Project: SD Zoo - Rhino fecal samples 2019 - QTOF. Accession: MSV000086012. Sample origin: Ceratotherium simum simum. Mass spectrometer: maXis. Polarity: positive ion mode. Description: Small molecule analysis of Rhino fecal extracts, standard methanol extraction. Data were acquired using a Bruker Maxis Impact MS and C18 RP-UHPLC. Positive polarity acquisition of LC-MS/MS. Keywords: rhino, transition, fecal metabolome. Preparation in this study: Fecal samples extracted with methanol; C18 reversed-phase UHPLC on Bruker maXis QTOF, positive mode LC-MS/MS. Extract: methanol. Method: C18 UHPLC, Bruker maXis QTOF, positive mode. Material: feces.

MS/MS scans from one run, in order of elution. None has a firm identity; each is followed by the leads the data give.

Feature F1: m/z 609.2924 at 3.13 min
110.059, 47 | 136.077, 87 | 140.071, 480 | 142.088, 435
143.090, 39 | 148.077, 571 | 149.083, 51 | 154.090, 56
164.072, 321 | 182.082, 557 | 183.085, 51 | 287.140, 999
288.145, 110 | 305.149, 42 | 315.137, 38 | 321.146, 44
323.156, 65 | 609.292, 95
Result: Candidate ion formulas, none certain: C26H45N2O14+ (94% of fragment height). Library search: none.

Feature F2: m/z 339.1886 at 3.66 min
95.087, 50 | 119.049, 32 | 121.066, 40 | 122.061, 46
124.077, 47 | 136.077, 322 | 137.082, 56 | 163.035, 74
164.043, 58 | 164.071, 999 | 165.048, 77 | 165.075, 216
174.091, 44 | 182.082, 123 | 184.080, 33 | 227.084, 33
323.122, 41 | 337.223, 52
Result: Small ions: 95.087 C7H11+. Candidate ion formulas, none certain: C17H27N2O5+ (82% of fragment height). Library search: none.

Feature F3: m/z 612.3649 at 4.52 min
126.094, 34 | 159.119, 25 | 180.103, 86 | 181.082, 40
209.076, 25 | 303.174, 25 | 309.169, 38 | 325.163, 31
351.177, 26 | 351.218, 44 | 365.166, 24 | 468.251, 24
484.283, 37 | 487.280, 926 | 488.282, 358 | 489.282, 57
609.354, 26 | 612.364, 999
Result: Candidate ion formulas, none certain: C34H50N3O7+ (94% of fragment height). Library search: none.

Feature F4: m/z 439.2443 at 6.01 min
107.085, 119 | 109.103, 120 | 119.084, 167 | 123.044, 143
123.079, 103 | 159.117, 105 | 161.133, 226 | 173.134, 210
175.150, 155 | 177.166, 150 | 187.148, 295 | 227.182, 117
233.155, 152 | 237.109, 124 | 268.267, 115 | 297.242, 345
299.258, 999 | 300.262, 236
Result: Small ions: 109.103 C8H13+. Candidate ion formulas, none certain: C22H35N2O7+ (94% of fragment height). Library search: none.

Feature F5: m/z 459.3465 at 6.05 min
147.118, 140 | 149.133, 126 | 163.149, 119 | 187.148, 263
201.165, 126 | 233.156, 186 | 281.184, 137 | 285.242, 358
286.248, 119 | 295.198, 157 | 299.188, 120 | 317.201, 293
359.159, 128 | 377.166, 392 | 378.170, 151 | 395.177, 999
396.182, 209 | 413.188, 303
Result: Ion C29H47O4+, likely [M+H]+ of C29H46O4; structure open. Some main peaks are unassigned, so the spectrum may be mixed.

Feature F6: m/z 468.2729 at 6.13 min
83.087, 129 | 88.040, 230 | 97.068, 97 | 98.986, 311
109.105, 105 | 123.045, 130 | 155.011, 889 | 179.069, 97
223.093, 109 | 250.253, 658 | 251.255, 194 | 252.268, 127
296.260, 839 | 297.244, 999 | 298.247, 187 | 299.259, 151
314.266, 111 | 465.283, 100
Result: Tentatively the lipid LPS O-15:1 (C21H42NO8P, [M+H]+).
Peak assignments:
- m/z 299.259 C18H35O3+
- m/z 297.244 C18H33O3+
- m/z 296.260 C18H34NO2+
- m/z 252.268 C17H34N+
- m/z 250.253 C17H32N+
- m/z 155.011 C3H8O5P+
- m/z 98.986 H4O4P+
- m/z 88.040 C3H6NO2+
- m/z 83.087 C6H11+

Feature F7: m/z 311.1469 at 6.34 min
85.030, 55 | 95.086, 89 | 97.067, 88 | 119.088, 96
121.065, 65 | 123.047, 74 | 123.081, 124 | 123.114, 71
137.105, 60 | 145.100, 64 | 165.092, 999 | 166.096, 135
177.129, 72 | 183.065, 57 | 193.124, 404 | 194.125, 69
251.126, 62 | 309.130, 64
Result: Small ions: 85.030 C4H5O2+. No confident formula. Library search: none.

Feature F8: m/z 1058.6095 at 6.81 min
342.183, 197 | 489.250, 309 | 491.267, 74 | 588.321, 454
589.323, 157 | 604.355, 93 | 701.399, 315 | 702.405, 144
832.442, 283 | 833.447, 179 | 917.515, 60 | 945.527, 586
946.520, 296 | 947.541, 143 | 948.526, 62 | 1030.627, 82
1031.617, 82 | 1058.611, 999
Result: Ion C56H84N9O9S+, likely [M+H]+ of C56H83N9O9S; structure open.
Peak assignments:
- m/z 1058.611 C56H84N9O9S+ (precursor)
- m/z 1031.617 C55H83N8O9S+ loss of HCN
- m/z 1030.627 C55H84N9O8S+ loss of CO
Possible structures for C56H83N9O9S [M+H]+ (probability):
- Cyclolinopeptide B, CCC(C)C1NC(=O)C(C(C)C)NC(=O)C(Cc2ccccc2)NC(=O)C(Cc2ccccc2)NC(=O)C2CCCN2C(=O)C2CCCN2C(=O)C(C(C)CC)NC(=O)C(CC(C)C)NC(=O)C(CCSC)NC1=O, p=0.47
- CCC(C)C1NC(=O)C(CCSC)NC(=O)C(C(C)CC)NC(=O)C(C(C)C)NC(=O)C(Cc2ccccc2)NC(=O)C(Cc2ccccc2)NC(=O)C2CCCN2C(=O)C2CCCN2C(=O)C(C(C)CC)NC1=O, p=0.13
- something else, p=0.40

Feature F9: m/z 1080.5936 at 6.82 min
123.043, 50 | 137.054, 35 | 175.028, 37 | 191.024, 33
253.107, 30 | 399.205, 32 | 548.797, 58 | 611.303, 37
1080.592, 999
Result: Ion C56H83N9NaO9S+, likely [M+Na]+ of C56H83N9O9S; structure open. Another ion of the same compound would help confirm this.

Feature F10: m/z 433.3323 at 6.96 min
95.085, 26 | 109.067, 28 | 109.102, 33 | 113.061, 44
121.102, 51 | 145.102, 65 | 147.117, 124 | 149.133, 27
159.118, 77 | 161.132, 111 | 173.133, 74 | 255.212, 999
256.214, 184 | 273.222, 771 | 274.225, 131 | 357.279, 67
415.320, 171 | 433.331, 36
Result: Tentatively Barbourgenin, CC1C2C(CC3C4CCC5CC(O)CCC5(C)C4CCC32C)OC12CCC(CO)CO2 or a related isomer (C27H44O4, [M+H]+).
Peak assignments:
- m/z 433.331 C27H45O4+ (precursor)
- m/z 415.320 C27H43O3+ loss of H2O
- m/z 357.279 C24H37O2+ loss of C3H8O2
- m/z 273.222 C19H29O+
- m/z 255.212 C19H27+
- m/z 173.133 C13H17+
- m/z 161.132 C12H17+
- m/z 159.118 C12H15+
- m/z 147.117 C11H15+
- m/z 145.102 C11H13+
- m/z 121.102 C9H13+
- m/z 113.061 C6H9O2+

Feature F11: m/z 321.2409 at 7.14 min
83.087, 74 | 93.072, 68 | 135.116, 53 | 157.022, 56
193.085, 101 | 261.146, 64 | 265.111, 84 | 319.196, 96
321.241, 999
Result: Ion formula probably C20H33O3+. A better scan would help confirm this.

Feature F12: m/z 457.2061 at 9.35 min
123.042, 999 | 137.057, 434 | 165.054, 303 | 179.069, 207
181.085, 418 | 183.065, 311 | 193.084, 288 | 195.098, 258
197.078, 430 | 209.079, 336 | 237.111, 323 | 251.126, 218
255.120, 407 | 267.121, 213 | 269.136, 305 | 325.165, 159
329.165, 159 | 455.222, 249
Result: Neutral losses: C5H8O4 to 325.165. No confident formula. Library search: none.
